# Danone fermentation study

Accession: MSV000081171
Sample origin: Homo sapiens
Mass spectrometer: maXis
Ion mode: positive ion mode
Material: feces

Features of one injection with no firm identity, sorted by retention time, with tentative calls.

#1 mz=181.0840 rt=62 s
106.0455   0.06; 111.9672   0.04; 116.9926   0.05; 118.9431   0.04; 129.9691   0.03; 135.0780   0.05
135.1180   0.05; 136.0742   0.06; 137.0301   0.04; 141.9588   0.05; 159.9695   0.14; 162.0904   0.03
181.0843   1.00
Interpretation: Reads as inorganic or metal-containing ion. This scan alone may not settle the call.

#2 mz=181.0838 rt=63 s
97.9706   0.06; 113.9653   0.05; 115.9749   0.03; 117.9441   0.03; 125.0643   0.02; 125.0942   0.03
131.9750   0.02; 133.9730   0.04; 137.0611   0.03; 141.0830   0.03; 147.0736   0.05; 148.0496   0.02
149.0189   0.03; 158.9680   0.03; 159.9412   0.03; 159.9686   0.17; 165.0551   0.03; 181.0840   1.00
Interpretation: Reads as inorganic or metal-containing ion. This scan alone may not settle the call.

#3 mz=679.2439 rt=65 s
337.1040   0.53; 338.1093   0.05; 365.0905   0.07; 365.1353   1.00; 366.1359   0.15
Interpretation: Ion C35H35N8O5S+, likely [M+H]+ of C35H34N8O5S; structure open. This scan alone may not settle the call.
Structure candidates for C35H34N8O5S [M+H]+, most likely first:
- 19% [C-]#[N+]C(=Cc1cc2c(s1)-c1ccc(N(C)CCOC(=O)NCc3ccc(COc4nc(N)nc5nc[nH]c45)cc3)cc1C2(C)C)C(=O)OC
- 11% COC(=O)C(C#N)=Cc1cc2c(s1)-c1ccc(N(C)CCOC(=O)NCc3ccc(COc4nc(N)nc5nc[nH]c45)cc3)cc1C2(C)C
- 70% other

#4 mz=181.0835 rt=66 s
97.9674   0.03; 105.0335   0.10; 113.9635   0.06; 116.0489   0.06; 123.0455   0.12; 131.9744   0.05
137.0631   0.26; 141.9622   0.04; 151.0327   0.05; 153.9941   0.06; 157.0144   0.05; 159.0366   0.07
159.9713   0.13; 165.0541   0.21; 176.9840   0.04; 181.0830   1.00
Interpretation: Reads as inorganic or metal-containing ion. This scan alone may not settle the call.

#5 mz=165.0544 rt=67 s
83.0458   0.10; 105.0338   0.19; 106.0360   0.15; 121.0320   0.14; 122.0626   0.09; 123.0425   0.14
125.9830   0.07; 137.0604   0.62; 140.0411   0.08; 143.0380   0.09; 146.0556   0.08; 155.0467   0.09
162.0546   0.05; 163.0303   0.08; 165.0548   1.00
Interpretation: Ion formula C9H9O3+; adduct and structure open.

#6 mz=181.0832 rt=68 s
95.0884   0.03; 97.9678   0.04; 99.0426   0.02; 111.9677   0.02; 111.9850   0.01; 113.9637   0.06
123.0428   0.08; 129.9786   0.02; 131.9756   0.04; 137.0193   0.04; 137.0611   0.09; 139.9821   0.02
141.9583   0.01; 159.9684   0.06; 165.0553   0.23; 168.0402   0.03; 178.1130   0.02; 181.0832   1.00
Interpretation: Reads as inorganic or metal-containing ion. This scan alone may not settle the call.

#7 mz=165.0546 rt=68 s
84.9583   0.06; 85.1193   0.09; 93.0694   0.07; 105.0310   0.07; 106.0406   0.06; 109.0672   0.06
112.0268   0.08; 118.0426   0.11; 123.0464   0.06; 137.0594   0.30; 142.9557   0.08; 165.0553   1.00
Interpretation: Ion formula C9H9O3+; adduct and structure open.

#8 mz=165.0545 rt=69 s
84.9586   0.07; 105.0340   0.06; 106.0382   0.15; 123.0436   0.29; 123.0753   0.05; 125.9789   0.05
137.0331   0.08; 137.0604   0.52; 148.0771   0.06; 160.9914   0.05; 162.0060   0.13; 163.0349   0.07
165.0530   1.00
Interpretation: Mass differences fit CO to 137.0604, C2H2O to 123.0436, C2H4O2 to 105.0340. Small ions: 123.0436 C7H7O2+.

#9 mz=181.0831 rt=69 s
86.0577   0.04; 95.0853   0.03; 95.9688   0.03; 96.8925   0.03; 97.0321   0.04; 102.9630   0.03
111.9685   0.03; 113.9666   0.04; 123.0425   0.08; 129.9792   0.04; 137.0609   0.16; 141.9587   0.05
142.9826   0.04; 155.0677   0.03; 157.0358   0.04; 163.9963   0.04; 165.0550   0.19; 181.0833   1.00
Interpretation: Ion formula probably C8H14NaO3+. Another ion of the same compound would help confirm this.

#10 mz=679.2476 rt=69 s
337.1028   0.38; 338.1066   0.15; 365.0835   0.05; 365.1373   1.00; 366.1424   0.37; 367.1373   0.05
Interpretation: Tentative formulas, best first: C33H40N2NaO12+ 0.12.

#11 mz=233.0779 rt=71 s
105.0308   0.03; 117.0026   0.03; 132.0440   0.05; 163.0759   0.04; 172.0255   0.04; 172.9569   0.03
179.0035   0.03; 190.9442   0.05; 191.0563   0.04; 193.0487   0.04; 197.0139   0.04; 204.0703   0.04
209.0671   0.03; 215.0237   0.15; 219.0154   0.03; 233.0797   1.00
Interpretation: Ion formula probably C11H14NaO4+. This scan alone may not settle the call.

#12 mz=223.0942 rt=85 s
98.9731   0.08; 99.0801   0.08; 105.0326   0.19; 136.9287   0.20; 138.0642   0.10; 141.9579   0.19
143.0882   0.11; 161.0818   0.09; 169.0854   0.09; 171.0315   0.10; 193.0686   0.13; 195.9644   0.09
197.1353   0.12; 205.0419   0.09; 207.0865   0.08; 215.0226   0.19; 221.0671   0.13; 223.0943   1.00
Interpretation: Ion formula probably C10H16NaO4+. This scan alone may not settle the call.

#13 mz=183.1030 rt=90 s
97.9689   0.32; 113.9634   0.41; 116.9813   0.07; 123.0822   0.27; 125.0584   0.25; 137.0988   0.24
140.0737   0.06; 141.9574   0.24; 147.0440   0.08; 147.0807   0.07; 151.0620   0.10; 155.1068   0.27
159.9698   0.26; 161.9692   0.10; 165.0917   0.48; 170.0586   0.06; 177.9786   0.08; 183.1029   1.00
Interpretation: Mass differences fit H2O to 165.0917, C2H4O2 to 123.0822. Small ions: 155.1068 C9H15O2+.

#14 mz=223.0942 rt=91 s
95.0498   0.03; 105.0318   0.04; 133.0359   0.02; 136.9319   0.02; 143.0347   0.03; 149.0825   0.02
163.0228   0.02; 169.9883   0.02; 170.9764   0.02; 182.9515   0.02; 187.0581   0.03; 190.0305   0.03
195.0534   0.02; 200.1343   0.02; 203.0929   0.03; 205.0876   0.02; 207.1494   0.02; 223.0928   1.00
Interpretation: Ion formula probably C10H16NaO4+. This scan alone may not settle the call.

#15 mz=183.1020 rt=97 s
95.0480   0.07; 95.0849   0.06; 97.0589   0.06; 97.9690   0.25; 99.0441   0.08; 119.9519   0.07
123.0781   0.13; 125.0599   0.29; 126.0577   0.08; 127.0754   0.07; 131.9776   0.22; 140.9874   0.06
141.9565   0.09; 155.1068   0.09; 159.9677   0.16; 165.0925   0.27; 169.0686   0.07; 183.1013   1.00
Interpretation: Ion formula probably C10H15O3+.

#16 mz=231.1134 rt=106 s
105.0333   0.23 = C7H5O+; 129.0703   0.07 = C10H9+; 140.0717   0.08; 146.0616   0.12; 154.0671   0.11; 156.0807   0.10 = C11H10N+ (C2H5NO2 lost)
158.0966   1.00 = C11H12N+ (C2H3NO2 lost); 160.9939   0.08; 168.0795   0.13; 184.0755   0.06 = C12H10NO+ (CH5NO lost); 185.0971   0.07; 188.0708   0.09 = C11H10NO2+ (C2H5N lost)
209.0618   0.07; 213.1127   0.09; 214.0876   0.21; 215.0254   0.10; 225.0687   0.07; 231.1149   0.30 = C13H15N2O2+ (precursor)
Interpretation: Ion formula C13H15N2O2+; adduct and structure open. This scan alone may not settle the call.
Structure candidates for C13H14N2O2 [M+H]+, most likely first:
- 19% Tetrahydroharman-3-carboxylic acid, CC1NC(C(=O)O)Cc2c1[nH]c1ccccc21
- 81% other

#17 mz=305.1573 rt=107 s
105.0334   0.02 = C7H5O+; 127.8953   0.01; 137.0600   0.13 = C8H9O2+; 153.0667   0.02; 155.0321   0.01; 163.0688   0.01
188.0879   0.01; 200.0819   0.02; 235.0464   0.02; 245.0655   0.02; 256.9097   0.01; 258.9740   0.01
265.1165   0.01; 272.1559   0.02; 273.1233   0.04; 283.0191   0.01; 303.1314   0.01; 305.1564   1.00 = C12H26NaO7+ (precursor)
Interpretation: Tentatively Hexaethylene glycol, OCCOCCOCCOCCOCCOCCO (C12H26O7, [M+Na]+). Another ion of the same compound would help confirm this.

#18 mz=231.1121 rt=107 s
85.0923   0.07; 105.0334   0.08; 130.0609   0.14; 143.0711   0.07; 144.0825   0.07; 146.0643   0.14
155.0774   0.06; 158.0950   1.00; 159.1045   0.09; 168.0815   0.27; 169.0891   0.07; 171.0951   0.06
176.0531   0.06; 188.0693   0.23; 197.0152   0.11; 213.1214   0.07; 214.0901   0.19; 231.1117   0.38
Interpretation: Ion formula C13H15N2O2+; adduct and structure open. This scan alone may not settle the call.

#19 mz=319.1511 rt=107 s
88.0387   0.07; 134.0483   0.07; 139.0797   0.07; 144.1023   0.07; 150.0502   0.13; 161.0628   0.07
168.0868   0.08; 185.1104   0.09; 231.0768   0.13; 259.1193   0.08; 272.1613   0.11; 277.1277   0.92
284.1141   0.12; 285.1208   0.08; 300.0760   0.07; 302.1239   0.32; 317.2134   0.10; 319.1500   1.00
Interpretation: Mass differences fit NH3 to 302.1239, H2O + NH3 to 284.1141. Small ions: 144.1023 C7H14NO2+.

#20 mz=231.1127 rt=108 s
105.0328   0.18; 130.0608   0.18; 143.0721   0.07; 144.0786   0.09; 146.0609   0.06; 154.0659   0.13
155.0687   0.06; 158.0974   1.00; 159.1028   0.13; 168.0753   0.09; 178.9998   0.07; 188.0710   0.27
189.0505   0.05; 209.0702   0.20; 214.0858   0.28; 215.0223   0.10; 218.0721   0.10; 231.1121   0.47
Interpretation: Ion formula C13H15N2O2+; adduct and structure open.

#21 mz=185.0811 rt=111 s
99.0197   0.04; 107.0844   0.04; 117.9786   0.08; 121.0693   0.05; 125.0407   0.03; 125.0588   0.12 = C7H9O2+ (C2H4O2 lost)
127.0362   0.03; 135.0517   0.03; 138.0276   0.03; 139.0352   0.05; 140.0665   0.03; 153.0539   0.37 = C8H9O3+ (CH4O lost)
154.0623   0.10 = C8H10O3+•; 158.0001   0.03; 163.0360   0.04; 167.0702   0.03 = C9H11O3+ (H2O lost); 182.0521   0.03; 185.0809   1.00 = C9H13O4+ (precursor)
Interpretation: Ion C9H13O4+, likely [M+H]+ of C9H12O4; structure open.
Structure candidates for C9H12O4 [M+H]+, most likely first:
- 10% 3,4,5-Trimethoxyphenol, COc1cc(O)cc(OC)c1OC
- 9% 2,4,5-trimethoxyphenol, COc1cc(OC)c(OC)cc1O
- 4% 2,4,6-Trimethoxyphenol, COc1cc(OC)c(O)c(OC)c1
- 77% other

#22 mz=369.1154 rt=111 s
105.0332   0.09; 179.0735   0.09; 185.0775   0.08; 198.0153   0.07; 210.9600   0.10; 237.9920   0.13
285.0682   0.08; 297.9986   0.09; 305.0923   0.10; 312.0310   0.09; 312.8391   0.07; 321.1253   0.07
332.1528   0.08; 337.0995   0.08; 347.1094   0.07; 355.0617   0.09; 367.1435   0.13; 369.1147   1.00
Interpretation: Ion formula probably C15H22NaO9+.

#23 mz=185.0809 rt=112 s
84.9554   0.04; 117.9826   0.09; 125.0626   0.07; 129.0399   0.03; 129.8805   0.04; 138.0910   0.04
139.0336   0.03; 142.0309   0.06; 153.0542   0.43 = C8H9O3+ (CH4O lost); 154.0326   0.04; 154.0619   0.15 = C8H10O3+•; 155.0305   0.06
155.1420   0.03; 156.0595   0.04; 161.9081   0.05; 170.0566   0.05 = C8H10O4+•; 182.0672   0.05; 185.0801   1.00 = C9H13O4+ (precursor)
Interpretation: [M+H]+ of C9H12O4; a weak lead is 3,4,5-Trimethoxyphenol, COc1cc(O)cc(OC)c1OC or something close to it.
Structure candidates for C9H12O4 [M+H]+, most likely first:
- 36% 3,4,5-Trimethoxyphenol, COc1cc(O)cc(OC)c1OC
- 9% 2,4,5-trimethoxyphenol, COc1cc(OC)c(OC)cc1O
- 4% 2,3,5-trimethoxyphenol, COc1cc(O)c(OC)c(OC)c1
- 4% 2,4,6-Trimethoxyphenol, COc1cc(OC)c(O)c(OC)c1
- 3% COc1cc(O)c(C)c(O)c1OC (in silico)
- 44% other

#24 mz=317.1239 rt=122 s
91.0376   0.04; 105.0352   0.11; 149.0596   1.00 = C9H9O2+; 150.0620   0.17; 152.0468   0.04; 167.0717   0.05
178.0629   0.05; 182.0575   0.08; 183.0639   0.06; 185.0810   0.04 = C9H13O4+; 194.0581   0.13 = C10H10O4+•; 197.0823   0.24
209.0800   0.20 = C11H13O4+; 227.0907   0.07 = C11H15O5+ (C3H6O3 lost); 251.0914   0.04 = C13H15O5+ (CH6O3 lost); 263.0897   0.05; 281.1025   0.17 = C14H17O6+ (2 H2O lost)
Interpretation: Ion C14H21O8+, likely [M+H]+ of C14H20O8; structure open.

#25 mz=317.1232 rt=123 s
105.0353   0.12; 149.0597   1.00 = C9H9O2+; 150.0639   0.26; 167.0705   0.08 = C9H11O3+; 170.0584   0.06; 178.0621   0.07
179.0363   0.04; 182.0586   0.08; 185.0799   0.10 = C9H13O4+; 194.0570   0.29 = C10H10O4+•; 197.0811   0.24 = C10H13O4+; 209.0800   0.33 = C11H13O4+
219.1019   0.04 = C13H15O3+ (CH6O5 lost); 227.0917   0.11 = C11H15O5+ (C3H6O3 lost); 251.0933   0.07; 263.0929   0.08; 281.1027   0.18 = C14H17O6+ (2 H2O lost); 299.1143   0.04
Interpretation: Ion C14H21O8+, likely [M+H]+ of C14H20O8; structure open.
